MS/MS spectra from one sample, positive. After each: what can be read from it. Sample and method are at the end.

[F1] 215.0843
72.0811 | 4
74.0970 | 13 = C4H12N+
77.0761 | 3
84.0449 | 6 = C4H6NO+
111.0555 | 27 = C5H7N2O+
116.0531 | 4
139.0505 | 10 = C6H7N2O2+ (C3H8S lost)
139.0869 | 10 = C7H11N2O+ (C2H4OS lost)
167.0815 | 100 = C8H11N2O2+ (CH4S lost)
187.1233 | 33
191.9924 | 3
197.0708 | 16
197.0979 | 12
215.0846 | 25 = C9H15N2O2S+ precursor
Result: Ion formula probably C9H15N2O2S+. Retention 144 s.

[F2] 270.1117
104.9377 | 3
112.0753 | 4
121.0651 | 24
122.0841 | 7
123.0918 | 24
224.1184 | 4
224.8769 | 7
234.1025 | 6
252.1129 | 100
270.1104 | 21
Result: By mass alone: 123.0918 C7H11N2+, 121.0651 C8H9O+. No confident formula. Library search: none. Retention 155 s.

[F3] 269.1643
73.0219 | 4
80.9937 | 4
105.0703 | 5 = C8H9+
106.0732 | 5
121.0651 | 24 = C8H9O+
122.0963 | 14 = C8H12N+
124.0754 | 9 = C7H10NO+
149.1070 | 24 = C9H13N2+
219.2690 | 20
269.1638 | 100 = C17H21N2O+ precursor
Result: Ion formula probably C17H21N2O+. A better scan would help confirm this. Retention 162 s.

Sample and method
Source: Escherichia coli
Acquired on: Q Exactive HF
Study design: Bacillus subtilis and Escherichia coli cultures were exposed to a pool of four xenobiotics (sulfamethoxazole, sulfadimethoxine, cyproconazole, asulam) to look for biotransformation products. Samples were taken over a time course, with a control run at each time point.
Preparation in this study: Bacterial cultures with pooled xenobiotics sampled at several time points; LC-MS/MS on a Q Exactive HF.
Sample: method: Q Exactive HF; time: time point 9; treatment: control (no xenobiotics)
Project: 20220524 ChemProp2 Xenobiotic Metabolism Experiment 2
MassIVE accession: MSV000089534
